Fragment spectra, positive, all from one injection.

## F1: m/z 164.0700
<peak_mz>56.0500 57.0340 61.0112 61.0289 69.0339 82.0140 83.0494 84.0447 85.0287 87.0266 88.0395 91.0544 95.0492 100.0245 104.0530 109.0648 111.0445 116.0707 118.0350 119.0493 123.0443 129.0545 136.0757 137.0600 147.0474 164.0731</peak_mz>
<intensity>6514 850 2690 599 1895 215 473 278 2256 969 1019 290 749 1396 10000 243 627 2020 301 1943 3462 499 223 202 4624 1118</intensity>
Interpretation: Ion formula probably C9H10NO2+. A better scan would help confirm this. RT = 27 s

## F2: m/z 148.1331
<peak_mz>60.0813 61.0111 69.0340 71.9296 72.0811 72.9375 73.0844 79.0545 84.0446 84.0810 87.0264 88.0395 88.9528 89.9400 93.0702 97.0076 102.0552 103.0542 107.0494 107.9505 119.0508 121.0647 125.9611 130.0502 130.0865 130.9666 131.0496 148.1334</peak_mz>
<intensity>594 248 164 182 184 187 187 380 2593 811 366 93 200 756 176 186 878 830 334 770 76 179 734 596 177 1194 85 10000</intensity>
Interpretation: Ion formula probably C7H18NO2+. RT = 28 s

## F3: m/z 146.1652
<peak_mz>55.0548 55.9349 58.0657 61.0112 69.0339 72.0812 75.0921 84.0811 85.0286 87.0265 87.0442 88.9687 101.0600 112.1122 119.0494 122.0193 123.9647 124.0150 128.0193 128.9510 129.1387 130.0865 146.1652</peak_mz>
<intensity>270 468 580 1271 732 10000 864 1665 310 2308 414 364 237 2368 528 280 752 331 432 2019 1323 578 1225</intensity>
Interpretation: Likely spermidine, NCCCCNCCCN (C7H19N3, [M+H]+). Likely class: Organonitrogen compounds. RT = 28 s.
Fragment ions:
58.0657: C3H8N+ (loss of C4H12N2)
72.0812: C4H10N+ from *CCCCN
75.0921: C3H11N2+ (loss of C4H9N)
129.1387: C7H17N2+ (loss of NH3)
146.1652: C7H20N3+ precursor
Ranked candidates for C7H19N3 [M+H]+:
spermidine, NCCCCNCCCN (86%)
none of these (14%)

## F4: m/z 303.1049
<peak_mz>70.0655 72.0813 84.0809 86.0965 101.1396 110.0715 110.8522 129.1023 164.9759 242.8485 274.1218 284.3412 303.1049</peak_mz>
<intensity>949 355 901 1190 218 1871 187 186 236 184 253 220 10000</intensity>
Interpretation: Fragments with one fitting formula: 129.1023 C6H13N2O+, 110.0715 C5H8N3+, 86.0965 C5H12N+, 84.0809 C5H10N+, 72.0813 C4H10N+, 70.0655 C4H8N+. RT = 29 s

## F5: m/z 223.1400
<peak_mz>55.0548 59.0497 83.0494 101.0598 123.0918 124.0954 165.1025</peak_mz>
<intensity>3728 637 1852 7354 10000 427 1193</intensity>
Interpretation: Tentative formulas, best first: C7H19N4O4+, score 0.09. Fragments with one fitting formula: 101.0598 C5H9O2+, 83.0494 C5H7O+. RT = 30 s

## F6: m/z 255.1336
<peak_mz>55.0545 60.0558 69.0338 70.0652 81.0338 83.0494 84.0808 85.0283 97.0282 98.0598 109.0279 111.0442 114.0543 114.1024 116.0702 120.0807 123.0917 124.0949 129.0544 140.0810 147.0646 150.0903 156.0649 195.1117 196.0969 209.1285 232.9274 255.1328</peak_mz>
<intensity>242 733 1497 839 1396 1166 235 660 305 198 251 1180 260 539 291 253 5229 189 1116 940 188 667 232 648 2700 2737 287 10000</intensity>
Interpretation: Tentatively CC(C)C(NC(=O)CNCc1ccco1)C(=O)O or a related isomer (C12H18N2O4, [M+H]+). RT = 30 s.
Fragment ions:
55.0545: C4H7+
69.0338: C4H5O+
70.0652: C4H8N+
81.0338: C5H5O+
83.0494: C5H7O+
84.0808: C5H10N+
85.0283: C4H5O2+
97.0282: C5H5O2+
109.0279: C6H5O2+
111.0442: C6H7O2+
114.0543: C5H8NO2+
116.0702: C5H10NO2+
120.0807: C8H10N+
123.0917: C7H11N2+
129.0544: C6H9O3+
156.0649: C7H10NO3+ (loss of C5H9NO)
196.0969: C10H14NO3+ (loss of C2H5NO)
209.1285: C11H17N2O2+ (loss of CH2O2)
255.1328: C12H19N2O4+ precursor
Ranked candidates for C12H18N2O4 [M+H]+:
CC(C)C(NC(=O)CNCc1ccco1)C(=O)O (22%)
CC(=O)NCCCC(NCc1ccco1)C(=O)O (in silico) (4%)
none of these (74%)

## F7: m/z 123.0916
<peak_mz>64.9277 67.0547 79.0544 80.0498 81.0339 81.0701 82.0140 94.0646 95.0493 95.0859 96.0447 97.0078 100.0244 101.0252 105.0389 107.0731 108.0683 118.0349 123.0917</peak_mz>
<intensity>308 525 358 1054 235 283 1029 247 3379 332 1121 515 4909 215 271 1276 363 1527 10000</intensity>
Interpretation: Ion formula probably C7H11N2+. A better scan would help confirm this. RT = 31 s

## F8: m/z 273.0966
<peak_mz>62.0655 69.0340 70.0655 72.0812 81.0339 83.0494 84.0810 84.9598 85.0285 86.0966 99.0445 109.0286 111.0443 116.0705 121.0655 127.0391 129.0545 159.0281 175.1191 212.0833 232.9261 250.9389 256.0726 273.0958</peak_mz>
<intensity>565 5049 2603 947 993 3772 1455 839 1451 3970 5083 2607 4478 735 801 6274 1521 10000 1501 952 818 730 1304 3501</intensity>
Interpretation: Precursor loses H3PO4 to 175.1191, C6H10O4 to 127.0391, C6H10O5 to 111.0443. Fragments with one fitting formula: 127.0391 C6H7O3+, 121.0655 C8H9O+, 116.0705 C5H10NO2+, 111.0443 C6H7O2+, 109.0286 C6H5O2+, 99.0445 C5H7O2+, 86.0966 C5H12N+, 85.0285 C4H5O2+, 84.0810 C5H10N+, 83.0494 C5H7O+, 81.0339 C5H5O+, 72.0812 C4H10N+, 70.0655 C4H8N+, 69.0340 C4H5O+. RT = 31 s

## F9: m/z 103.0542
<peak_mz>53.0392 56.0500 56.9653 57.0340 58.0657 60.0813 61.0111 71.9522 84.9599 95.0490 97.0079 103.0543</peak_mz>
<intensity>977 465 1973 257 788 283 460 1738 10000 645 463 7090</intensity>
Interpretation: The ion is C8H7+. A better scan would help confirm this. Some main peaks are unassigned, so the spectrum may be mixed. RT = 32 s

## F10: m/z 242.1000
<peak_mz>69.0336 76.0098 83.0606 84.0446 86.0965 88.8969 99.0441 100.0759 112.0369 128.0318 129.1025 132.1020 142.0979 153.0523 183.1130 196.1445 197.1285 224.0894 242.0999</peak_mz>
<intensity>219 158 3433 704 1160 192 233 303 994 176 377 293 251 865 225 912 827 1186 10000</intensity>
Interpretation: Likely pantothenic acid, CC(C)(CO)C(O)C(=O)NCCC(=O)O (C9H17NO5, [M+Na]+). RT = 32 s

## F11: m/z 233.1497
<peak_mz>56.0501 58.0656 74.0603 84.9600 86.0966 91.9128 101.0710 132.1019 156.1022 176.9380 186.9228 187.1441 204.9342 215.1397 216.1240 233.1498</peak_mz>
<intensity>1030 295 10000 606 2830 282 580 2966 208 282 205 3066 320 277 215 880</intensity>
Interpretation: C10H21N2O4+; most likely C10H20N2O4 as [M+H]+. No structure assigned. Likely class: Carboxylic acids and derivatives. RT = 32 s.
Fragment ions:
56.0501: C3H6N+
74.0603: C3H8NO+
86.0966: C5H12N+
101.0710: C4H9N2O+
132.1019: C6H14NO2+
187.1441: C9H19N2O2+ (loss of CH2O2)
233.1498: C10H21N2O4+ precursor
Ranked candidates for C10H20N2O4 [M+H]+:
Threonylleucine, CC(C)CC(NC(=O)C(N)C(C)O)C(=O)O (30%)
Thr-Ile, CCC(C)C(NC(=O)C(N)C(C)O)C(=O)O (10%)
none of these (60%)

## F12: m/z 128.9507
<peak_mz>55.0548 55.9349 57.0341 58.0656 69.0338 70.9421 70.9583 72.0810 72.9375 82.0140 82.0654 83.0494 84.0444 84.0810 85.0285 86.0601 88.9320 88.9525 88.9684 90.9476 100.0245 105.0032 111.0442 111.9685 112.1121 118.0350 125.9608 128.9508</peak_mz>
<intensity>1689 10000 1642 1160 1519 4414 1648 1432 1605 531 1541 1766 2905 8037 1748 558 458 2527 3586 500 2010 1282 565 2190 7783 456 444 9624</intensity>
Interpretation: Reads as iron adduct ion (FeC2H3NO2+). A better scan would help confirm this. RT = 33 s

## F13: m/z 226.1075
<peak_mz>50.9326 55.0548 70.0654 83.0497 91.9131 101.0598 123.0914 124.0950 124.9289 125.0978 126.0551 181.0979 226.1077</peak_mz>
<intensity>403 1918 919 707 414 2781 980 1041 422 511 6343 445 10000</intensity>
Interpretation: C11H16NO4+; most likely C11H15NO4 as [M+H]+. No structure assigned. RT = 33 s.
Fragment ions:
55.0548: C4H7+
70.0654: C4H8N+
83.0497: C5H7O+
101.0598: C5H9O2+
126.0551: C6H8NO2+
226.1077: C11H16NO4+ precursor
Ranked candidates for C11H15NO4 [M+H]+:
5-(3-hydroxy-2-methyl-4-oxo-1-pyridinyl)pentanoic acid, Cc1c(O)c(=O)ccn1CCCCC(=O)O (9%)
Cc1cc(O)cc(=O)n1CCCCC(=O)O (in silico) (5%)
none of these (86%)

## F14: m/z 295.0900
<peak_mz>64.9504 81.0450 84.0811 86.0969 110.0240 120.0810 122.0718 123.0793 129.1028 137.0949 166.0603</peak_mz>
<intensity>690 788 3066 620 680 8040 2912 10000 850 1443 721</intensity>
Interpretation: Fragments with one fitting formula: 129.1028 C6H13N2O+, 110.0240 C5H4NO2+, 86.0969 C5H12N+, 84.0811 C5H10N+, 81.0450 C4H5N2+. RT = 33 s

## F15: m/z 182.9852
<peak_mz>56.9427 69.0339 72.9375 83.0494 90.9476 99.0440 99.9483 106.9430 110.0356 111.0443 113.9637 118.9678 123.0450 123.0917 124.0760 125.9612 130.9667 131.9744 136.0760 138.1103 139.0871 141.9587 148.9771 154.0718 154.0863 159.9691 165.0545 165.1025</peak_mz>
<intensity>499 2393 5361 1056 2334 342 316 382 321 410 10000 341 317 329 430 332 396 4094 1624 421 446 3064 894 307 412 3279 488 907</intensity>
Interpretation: Reads as inorganic or metal-containing ion. RT = 33 s

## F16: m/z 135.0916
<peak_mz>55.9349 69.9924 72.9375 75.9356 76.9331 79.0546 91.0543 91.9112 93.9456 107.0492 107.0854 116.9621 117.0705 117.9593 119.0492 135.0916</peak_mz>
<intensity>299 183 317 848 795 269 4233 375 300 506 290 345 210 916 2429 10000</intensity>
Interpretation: The ion is C8H11N2+. RT = 34 s

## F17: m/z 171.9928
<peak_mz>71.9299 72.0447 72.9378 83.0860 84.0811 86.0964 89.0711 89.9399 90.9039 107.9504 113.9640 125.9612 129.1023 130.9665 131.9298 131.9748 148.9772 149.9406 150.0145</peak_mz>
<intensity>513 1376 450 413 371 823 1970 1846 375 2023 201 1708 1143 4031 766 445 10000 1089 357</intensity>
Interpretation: Reads as inorganic or metal-containing ion. RT = 35 s

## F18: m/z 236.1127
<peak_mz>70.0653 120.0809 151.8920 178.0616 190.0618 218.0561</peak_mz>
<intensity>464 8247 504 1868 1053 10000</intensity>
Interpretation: Ion formula probably C9H18NO6+. A better scan would help confirm this. RT = 35 s

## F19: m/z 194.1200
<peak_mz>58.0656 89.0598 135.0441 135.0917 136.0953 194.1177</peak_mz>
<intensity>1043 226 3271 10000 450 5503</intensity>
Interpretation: C11H16NO2+; most likely C11H15NO2 as [M+H]+. No structure assigned. RT = 36 s

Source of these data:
Species: Rattus norvegicus
Acquired on: Q Exactive
Preparation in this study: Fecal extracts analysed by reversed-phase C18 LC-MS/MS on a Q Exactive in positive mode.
Treatment: prebiotic diet
Setting: chronic disruption of rhythms
Material: feces
Title: ONR Primary - Rat - fecal
MassIVE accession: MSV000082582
